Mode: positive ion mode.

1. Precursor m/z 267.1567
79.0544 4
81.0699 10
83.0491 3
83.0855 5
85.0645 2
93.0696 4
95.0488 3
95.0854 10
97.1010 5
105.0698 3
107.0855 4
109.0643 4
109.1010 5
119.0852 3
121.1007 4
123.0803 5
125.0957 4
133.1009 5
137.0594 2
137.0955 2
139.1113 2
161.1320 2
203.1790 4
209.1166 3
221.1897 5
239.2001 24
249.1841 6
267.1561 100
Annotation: Composition C13H24NaO4+; not identified further. Class: Fatty Acyls. This ion alone may not settle the call. Estimated probability 0.98. Observed at 338 s.
Peak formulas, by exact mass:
- 79.0544 C6H7+
- 81.0699 C6H9+
- 83.0491 C5H7O+
- 83.0855 C6H11+
- 85.0645 C5H9O+
- 93.0696 C7H9+
- 95.0488 C6H7O+
- 95.0854 C7H11+
- 97.1010 C7H13+
- 105.0698 C8H9+
- 107.0855 C8H11+
- 109.0643 C7H9O+
- 109.1010 C8H13+
- 119.0852 C9H11+
- 133.1009 C10H13+
- 137.0594 C8H9O2+
- 137.0955 C9H13O+
- 139.1113 C9H15O+
- 161.1320 C12H17+
- 267.1561 C13H24NaO4+ (precursor)

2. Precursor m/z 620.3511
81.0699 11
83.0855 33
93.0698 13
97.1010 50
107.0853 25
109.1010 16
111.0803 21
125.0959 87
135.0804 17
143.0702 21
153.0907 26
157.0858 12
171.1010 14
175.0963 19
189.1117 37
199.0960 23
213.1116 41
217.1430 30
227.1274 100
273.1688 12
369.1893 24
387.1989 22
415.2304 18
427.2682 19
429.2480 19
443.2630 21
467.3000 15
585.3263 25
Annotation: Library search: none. Formula: undetermined. Low-mass fragments fit 157.0858 C8H13O3+, 143.0702 C7H11O3+, 111.0803 C7H11O+, 109.1010 C8H13+, 107.0853 C8H11+, 97.1010 C7H13+, 93.0698 C7H9+, 83.0855 C6H11+, 81.0699 C6H9+. Observed at 339 s.

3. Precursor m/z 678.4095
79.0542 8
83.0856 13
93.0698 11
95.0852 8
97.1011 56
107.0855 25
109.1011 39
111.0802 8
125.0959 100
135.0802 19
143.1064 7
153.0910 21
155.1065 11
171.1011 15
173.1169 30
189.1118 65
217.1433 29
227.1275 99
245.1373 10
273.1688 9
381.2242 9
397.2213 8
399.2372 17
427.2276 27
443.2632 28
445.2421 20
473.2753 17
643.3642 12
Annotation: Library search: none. Formula: undetermined. Low-mass fragments fit 173.1169 C9H17O3+, 155.1065 C9H15O2+, 143.1064 C8H15O2+, 111.0802 C7H11O+, 109.1011 C8H13+, 107.0855 C8H11+, 97.1011 C7H13+, 95.0852 C7H11+, 93.0698 C7H9+, 83.0856 C6H11+, 79.0542 C6H7+. Observed at 342 s.

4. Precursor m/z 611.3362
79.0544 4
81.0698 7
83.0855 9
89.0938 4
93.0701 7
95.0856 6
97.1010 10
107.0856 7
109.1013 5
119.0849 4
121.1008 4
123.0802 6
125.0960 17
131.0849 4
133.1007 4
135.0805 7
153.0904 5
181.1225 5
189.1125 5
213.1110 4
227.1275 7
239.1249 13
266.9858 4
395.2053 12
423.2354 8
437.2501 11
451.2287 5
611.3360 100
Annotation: Ion C30H52NaO11+, likely [M+Na]+ of C30H52O11; structure open. This ion alone may not settle the call. Estimated probability 0.85. Observed at 346 s.
Peak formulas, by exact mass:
- 79.0544 C6H7+
- 81.0698 C6H9+
- 83.0855 C6H11+
- 93.0701 C7H9+
- 95.0856 C7H11+
- 97.1010 C7H13+
- 107.0856 C8H11+
- 109.1013 C8H13+
- 119.0849 C9H11+
- 131.0849 C10H11+
- 133.1007 C10H13+
- 153.0904 C9H13O2+
- 181.1225 C11H17O2+
- 189.1125 C9H17O4+
- 213.1110 C11H17O4+
- 227.1275 C12H19O4+
- 239.1249 C11H20NaO4+
- 395.2053 C21H31O7+
- 437.2501 C22H38NaO7+
- 451.2287 C22H36NaO8+
- 611.3360 C30H52NaO11+ (precursor)

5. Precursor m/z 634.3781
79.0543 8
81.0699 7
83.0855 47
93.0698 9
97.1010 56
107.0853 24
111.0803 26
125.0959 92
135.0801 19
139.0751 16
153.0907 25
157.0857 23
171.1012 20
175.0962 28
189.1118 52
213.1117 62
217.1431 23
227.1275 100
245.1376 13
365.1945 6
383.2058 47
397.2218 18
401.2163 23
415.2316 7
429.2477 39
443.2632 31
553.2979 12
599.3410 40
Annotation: Ion C31H56NO12+, likely [M+NH4]+ of C31H52O12; structure open. Estimated probability 0.88. Observed at 348 s.
Peak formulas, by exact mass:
- 79.0543 C6H7+
- 81.0699 C6H9+
- 83.0855 C6H11+
- 93.0698 C7H9+
- 97.1010 C7H13+
- 107.0853 C8H11+
- 111.0803 C7H11O+
- 139.0751 C8H11O2+
- 153.0907 C9H13O2+
- 157.0857 C8H13O3+
- 171.1012 C9H15O3+
- 175.0962 C8H15O4+
- 189.1118 C9H17O4+
- 213.1117 C11H17O4+
- 217.1431 C11H21O4+
- 227.1275 C12H19O4+
- 245.1376 C12H21O5+
- 383.2058 C20H31O7+
- 397.2218 C21H33O7+
- 401.2163 C20H33O8+
- 415.2316 C21H35O8+
- 429.2477 C22H37O8+
- 443.2632 C23H39O8+
- 553.2979 C29H45O10+
- 599.3410 C31H51O11+

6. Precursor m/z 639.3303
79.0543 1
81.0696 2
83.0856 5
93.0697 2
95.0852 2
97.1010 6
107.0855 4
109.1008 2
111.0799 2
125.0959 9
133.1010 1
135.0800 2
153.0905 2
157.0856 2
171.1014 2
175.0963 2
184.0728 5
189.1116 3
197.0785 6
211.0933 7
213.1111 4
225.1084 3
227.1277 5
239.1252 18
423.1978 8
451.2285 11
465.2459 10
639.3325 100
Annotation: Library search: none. Formula: undetermined. Low-mass fragments fit 171.1014 C9H15O3+, 157.0856 C8H13O3+, 133.1010 C10H13+, 109.1008 C8H13+, 107.0855 C8H11+, 97.1010 C7H13+, 95.0852 C7H11+, 93.0697 C7H9+, 83.0856 C6H11+, 81.0696 C6H9+, 79.0543 C6H7+. Observed at 348 s.

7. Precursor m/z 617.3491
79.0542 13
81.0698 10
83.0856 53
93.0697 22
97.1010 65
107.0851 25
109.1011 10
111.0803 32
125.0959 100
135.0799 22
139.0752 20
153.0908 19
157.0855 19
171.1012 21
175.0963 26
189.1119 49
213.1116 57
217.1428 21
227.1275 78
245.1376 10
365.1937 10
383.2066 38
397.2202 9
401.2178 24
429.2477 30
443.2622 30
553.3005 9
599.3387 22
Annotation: Ion formula probably C31H53O12+. This ion alone may not settle the call. Estimated probability 0.79. Observed at 348 s.
Peak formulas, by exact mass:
- 79.0542 C6H7+
- 81.0698 C6H9+
- 83.0856 C6H11+
- 93.0697 C7H9+
- 97.1010 C7H13+
- 107.0851 C8H11+
- 109.1011 C8H13+
- 111.0803 C7H11O+
- 139.0752 C8H11O2+
- 153.0908 C9H13O2+
- 157.0855 C8H13O3+
- 171.1012 C9H15O3+
- 175.0963 C8H15O4+
- 189.1119 C9H17O4+
- 213.1116 C11H17O4+
- 217.1428 C11H21O4+
- 227.1275 C12H19O4+
- 245.1376 C12H21O5+
- 365.1937 C20H29O6+
- 383.2066 C20H31O7+
- 397.2202 C21H33O7+
- 401.2178 C20H33O8+
- 429.2477 C22H37O8+
- 443.2622 C23H39O8+
- 553.3005 C29H45O10+

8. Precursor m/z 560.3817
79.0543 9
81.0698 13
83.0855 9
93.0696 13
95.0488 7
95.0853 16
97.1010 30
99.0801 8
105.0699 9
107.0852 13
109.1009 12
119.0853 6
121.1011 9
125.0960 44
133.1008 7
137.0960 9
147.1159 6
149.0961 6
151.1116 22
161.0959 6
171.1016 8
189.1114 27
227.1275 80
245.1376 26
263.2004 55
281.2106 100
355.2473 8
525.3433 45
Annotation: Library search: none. Formula: undetermined. Precursor loses H2O + NH3 to 525.3433. Low-mass fragments fit 171.1016 C9H15O3+, 151.1116 C10H15O+, 149.0961 C10H13O+, 147.1159 C11H15+, 137.0960 C9H13O+, 133.1008 C10H13+, 119.0853 C9H11+, 109.1009 C8H13+, 107.0852 C8H11+, 105.0699 C8H9+, 99.0801 C6H11O+, 97.1010 C7H13+, 95.0853 C7H11+, 95.0488 C6H7O+, 93.0696 C7H9+, 83.0855 C6H11+, 81.0698 C6H9+, 79.0543 C6H7+. Observed at 352 s.

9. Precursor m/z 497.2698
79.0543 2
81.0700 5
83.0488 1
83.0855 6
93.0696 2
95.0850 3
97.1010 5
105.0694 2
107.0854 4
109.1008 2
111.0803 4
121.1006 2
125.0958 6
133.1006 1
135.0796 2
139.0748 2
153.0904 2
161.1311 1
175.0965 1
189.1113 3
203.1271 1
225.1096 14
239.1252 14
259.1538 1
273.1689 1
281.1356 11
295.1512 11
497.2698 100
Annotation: Ion C24H42NaO9+, likely [M+Na]+ of C24H42O9; structure open. Estimated probability 0.82. Observed at 354 s.
Peak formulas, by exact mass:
- 79.0543 C6H7+
- 81.0700 C6H9+
- 83.0488 C5H7O+
- 83.0855 C6H11+
- 93.0696 C7H9+
- 95.0850 C7H11+
- 97.1010 C7H13+
- 105.0694 C8H9+
- 107.0854 C8H11+
- 109.1008 C8H13+
- 111.0803 C7H11O+
- 133.1006 C10H13+
- 139.0748 C8H11O2+
- 153.0904 C9H13O2+
- 175.0965 C8H15O4+
- 189.1113 C9H17O4+
- 203.1271 C10H19O4+
- 225.1096 C10H18NaO4+
- 239.1252 C11H20NaO4+
- 259.1538 C13H23O5+
- 273.1689 C14H25O5+
- 281.1356 C13H22NaO5+
- 295.1512 C14H24NaO5+
- 497.2698 C24H42NaO9+ (precursor)

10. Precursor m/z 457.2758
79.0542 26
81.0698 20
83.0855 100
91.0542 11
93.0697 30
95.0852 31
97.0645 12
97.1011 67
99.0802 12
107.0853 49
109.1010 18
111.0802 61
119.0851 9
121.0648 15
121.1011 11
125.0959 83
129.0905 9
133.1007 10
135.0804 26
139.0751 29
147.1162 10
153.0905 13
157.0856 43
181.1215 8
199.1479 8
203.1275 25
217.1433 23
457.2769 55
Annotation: Tentatively Bis[2-(2-butoxyethoxy)ethyl] hexandioate, CCCCOCCOCCOC(=O)CCCCC(=O)OCCOCCOCCCC (C22H42O8, [M+Na]+). This ion alone may not settle the call. Estimated probability 0.51. Observed at 355 s.
Peak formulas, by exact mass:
- 79.0542 C6H7+
- 81.0698 C6H9+
- 83.0855 C6H11+
- 91.0542 C7H7+
- 93.0697 C7H9+
- 95.0852 C7H11+
- 97.0645 C6H9O+
- 97.1011 C7H13+
- 99.0802 C6H11O+
- 107.0853 C8H11+
- 109.1010 C8H13+
- 111.0802 C7H11O+
- 119.0851 C9H11+
- 121.0648 C8H9O+
- 129.0905 C7H13O2+
- 133.1007 C10H13+
- 139.0751 C8H11O2+
- 147.1162 C11H15+
- 153.0905 C9H13O2+
- 157.0856 C8H13O3+
- 181.1215 C11H17O2+
- 199.1479 C15H19+
- 203.1275 C10H19O4+
- 217.1433 C11H21O4+
- 457.2769 C22H42NaO8+ (precursor)

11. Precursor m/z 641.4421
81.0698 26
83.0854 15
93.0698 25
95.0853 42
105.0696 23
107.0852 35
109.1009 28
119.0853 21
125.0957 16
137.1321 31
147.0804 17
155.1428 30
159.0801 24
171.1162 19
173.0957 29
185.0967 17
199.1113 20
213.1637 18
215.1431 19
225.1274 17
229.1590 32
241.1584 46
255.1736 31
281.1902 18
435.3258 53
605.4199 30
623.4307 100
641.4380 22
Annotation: Ion formula probably C39H61O7+. This ion alone may not settle the call. Estimated probability 0.70. Observed at 355 s.
Peak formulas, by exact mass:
- 81.0698 C6H9+
- 83.0854 C6H11+
- 93.0698 C7H9+
- 95.0853 C7H11+
- 105.0696 C8H9+
- 107.0852 C8H11+
- 109.1009 C8H13+
- 119.0853 C9H11+
- 137.1321 C10H17+
- 147.0804 C10H11O+
- 155.1428 C10H19O+
- 159.0801 C11H11O+
- 171.1162 C13H15+
- 173.0957 C12H13O+
- 185.0967 C13H13O+
- 199.1113 C14H15O+
- 213.1637 C16H21+
- 215.1431 C15H19O+
- 225.1274 C16H17O+
- 229.1590 C16H21O+
- 241.1584 C17H21O+
- 255.1736 C18H23O+
- 281.1902 C20H25O+
- 435.3258 C30H43O2+
- 605.4199 C39H57O5+
- 623.4307 C39H59O6+
- 641.4380 C39H61O7+ (precursor)

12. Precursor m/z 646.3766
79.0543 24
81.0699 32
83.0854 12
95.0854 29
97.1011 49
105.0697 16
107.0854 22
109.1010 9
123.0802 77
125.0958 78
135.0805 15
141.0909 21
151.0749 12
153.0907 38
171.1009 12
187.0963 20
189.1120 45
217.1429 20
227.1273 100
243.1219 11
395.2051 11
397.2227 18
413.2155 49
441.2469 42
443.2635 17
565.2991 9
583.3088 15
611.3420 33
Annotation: Ion C32H56NO12+, likely [M+NH4]+ of C32H52O12; structure open. Estimated probability 0.80. Observed at 355 s.
Peak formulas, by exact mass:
- 79.0543 C6H7+
- 81.0699 C6H9+
- 83.0854 C6H11+
- 95.0854 C7H11+
- 97.1011 C7H13+
- 105.0697 C8H9+
- 107.0854 C8H11+
- 109.1010 C8H13+
- 141.0909 C8H13O2+
- 151.0749 C9H11O2+
- 153.0907 C9H13O2+
- 171.1009 C9H15O3+
- 187.0963 C9H15O4+
- 189.1120 C9H17O4+
- 217.1429 C11H21O4+
- 227.1273 C12H19O4+
- 243.1219 C12H19O5+
- 395.2051 C21H31O7+
- 397.2227 C21H33O7+
- 413.2155 C21H33O8+
- 441.2469 C23H37O8+
- 443.2635 C23H39O8+
- 565.2991 C30H45O10+
- 583.3088 C30H47O11+
- 611.3420 C32H51O11+

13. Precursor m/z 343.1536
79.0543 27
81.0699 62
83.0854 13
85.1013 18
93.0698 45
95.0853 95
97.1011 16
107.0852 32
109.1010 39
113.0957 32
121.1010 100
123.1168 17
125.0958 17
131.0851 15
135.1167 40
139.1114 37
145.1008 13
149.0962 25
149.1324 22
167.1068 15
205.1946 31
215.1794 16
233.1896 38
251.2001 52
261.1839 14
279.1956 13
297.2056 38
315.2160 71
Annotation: Ion formula probably C20H23O5+. This scan alone may not settle the call. Estimated probability 0.86. Observed at 357 s.
Peak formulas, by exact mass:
- 79.0543 C6H7+
- 81.0699 C6H9+
- 83.0854 C6H11+
- 85.1013 C6H13+
- 93.0698 C7H9+
- 95.0853 C7H11+
- 97.1011 C7H13+
- 107.0852 C8H11+
- 109.1010 C8H13+
- 113.0957 C7H13O+
- 123.1168 C9H15+
- 131.0851 C10H11+
- 135.1167 C10H15+
- 139.1114 C9H15O+
- 145.1008 C11H13+
- 149.0962 C10H13O+
- 149.1324 C11H17+
- 167.1068 C10H15O2+

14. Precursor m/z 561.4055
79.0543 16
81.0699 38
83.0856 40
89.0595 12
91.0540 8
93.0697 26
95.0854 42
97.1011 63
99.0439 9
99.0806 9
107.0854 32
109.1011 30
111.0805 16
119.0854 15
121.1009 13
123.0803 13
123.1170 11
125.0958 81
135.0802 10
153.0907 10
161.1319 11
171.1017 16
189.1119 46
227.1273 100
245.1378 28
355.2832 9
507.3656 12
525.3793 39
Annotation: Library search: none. Formula: undetermined. Low-mass fragments fit 171.1017 C9H15O3+, 161.1319 C12H17+, 123.1170 C9H15+, 119.0854 C9H11+, 111.0805 C7H11O+, 109.1011 C8H13+, 107.0854 C8H11+, 99.0806 C6H11O+, 99.0439 C5H7O2+, 97.1011 C7H13+, 95.0854 C7H11+, 93.0697 C7H9+, 91.0540 C7H7+, 89.0595 C4H9O2+, 83.0856 C6H11+, 81.0699 C6H9+, 79.0543 C6H7+. Observed at 359 s.

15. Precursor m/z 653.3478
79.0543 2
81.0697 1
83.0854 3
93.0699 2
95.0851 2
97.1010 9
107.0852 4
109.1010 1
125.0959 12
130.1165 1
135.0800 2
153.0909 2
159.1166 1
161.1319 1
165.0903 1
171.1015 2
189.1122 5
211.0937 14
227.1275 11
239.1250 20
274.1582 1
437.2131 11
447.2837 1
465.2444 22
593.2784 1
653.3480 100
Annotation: Ion formula probably C32H54NaO12+. Estimated probability 0.72. Observed at 360 s.
Structure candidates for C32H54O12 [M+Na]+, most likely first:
- 0.11 CCOC(=O)CCCCCCCC(=O)OCC(COC(=O)CCCCCCCC(=O)O)OC(=O)CCCCCCCC(=O)O (in silico)
- 0.89 other
Peak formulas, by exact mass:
- 79.0543 C6H7+
- 81.0697 C6H9+
- 83.0854 C6H11+
- 93.0699 C7H9+
- 95.0851 C7H11+
- 97.1010 C7H13+
- 107.0852 C8H11+
- 109.1010 C8H13+
- 153.0909 C9H13O2+
- 159.1166 C12H15+
- 161.1319 C12H17+
- 165.0903 C10H13O2+
- 171.1015 C9H15O3+
- 189.1122 C9H17O4+
- 211.0937 C9H16NaO4+
- 227.1275 C12H19O4+
- 239.1250 C11H20NaO4+
- 437.2131 C21H34NaO8+
- 465.2444 C23H38NaO8+
- 653.3480 C32H54NaO12+ (precursor)

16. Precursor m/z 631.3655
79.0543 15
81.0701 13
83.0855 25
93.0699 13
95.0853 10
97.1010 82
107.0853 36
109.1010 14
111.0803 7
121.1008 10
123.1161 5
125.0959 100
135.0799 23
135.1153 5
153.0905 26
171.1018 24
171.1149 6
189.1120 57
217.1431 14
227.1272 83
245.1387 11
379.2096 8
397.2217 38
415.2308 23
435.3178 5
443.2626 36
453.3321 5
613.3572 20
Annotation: Ion C32H55O12+, likely [M+H]+ of C32H54O12; structure open. Estimated probability 0.81. Observed at 360 s.
Peak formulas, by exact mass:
- 79.0543 C6H7+
- 81.0701 C6H9+
- 83.0855 C6H11+
- 93.0699 C7H9+
- 95.0853 C7H11+
- 97.1010 C7H13+
- 107.0853 C8H11+
- 109.1010 C8H13+
- 111.0803 C7H11O+
- 123.1161 C9H15+
- 153.0905 C9H13O2+
- 171.1018 C9H15O3+
- 189.1120 C9H17O4+
- 217.1431 C11H21O4+
- 227.1272 C12H19O4+
- 245.1387 C12H21O5+
- 379.2096 C21H31O6+
- 397.2217 C21H33O7+
- 415.2308 C21H35O8+
- 443.2626 C23H39O8+
- 613.3572 C32H53O11+

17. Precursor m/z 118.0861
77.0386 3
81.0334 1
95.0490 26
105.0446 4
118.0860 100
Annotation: Ion formula probably C5H12NO2+. Observed at 363 s.

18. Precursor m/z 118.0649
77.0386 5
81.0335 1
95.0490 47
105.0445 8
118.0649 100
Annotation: Ion formula probably C8H8N+. Observed at 366 s.

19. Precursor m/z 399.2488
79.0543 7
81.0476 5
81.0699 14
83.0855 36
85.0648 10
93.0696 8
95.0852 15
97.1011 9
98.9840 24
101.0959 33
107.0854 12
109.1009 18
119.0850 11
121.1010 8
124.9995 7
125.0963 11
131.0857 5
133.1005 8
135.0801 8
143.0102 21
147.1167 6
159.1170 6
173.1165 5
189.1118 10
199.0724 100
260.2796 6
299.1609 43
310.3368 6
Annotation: Likely Tri(butoxyethyl)phosphate, CCCCOCCOP(=O)(OCCOCCCC)OCCOCCCC (C18H39O7P, [M+H]+). Estimated probability 0.87. Observed at 368 s.
Structure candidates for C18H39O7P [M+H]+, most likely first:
- 0.87 Tri(butoxyethyl)phosphate, CCCCOCCOP(=O)(OCCOCCCC)OCCOCCCC
- 0.13 other
Peak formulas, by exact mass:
- 79.0543 C6H7+
- 81.0699 C6H9+
- 83.0855 C6H11+
- 85.0648 C5H9O+
- 93.0696 C7H9+
- 95.0852 C7H11+
- 97.1011 C7H13+
- 98.9840 H4O4P+
- 101.0959 C6H13O+
- 107.0854 C8H11+
- 109.1009 C8H13+
- 119.0850 C9H11+
- 124.9995 C2H6O4P+
- 131.0857 C10H11+
- 133.1005 C10H13+
- 143.0102 C2H8O5P+
- 147.1167 C11H15+
- 159.1170 C12H15+
- 173.1165 C9H17O3+
- 189.1118 C9H17O4+
- 199.0724 C6H16O5P+
- 299.1609 C12H28O6P+

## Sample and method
MS platform: Q Exactive
Run type: blank
Project: Homechem LCMS data
Tags: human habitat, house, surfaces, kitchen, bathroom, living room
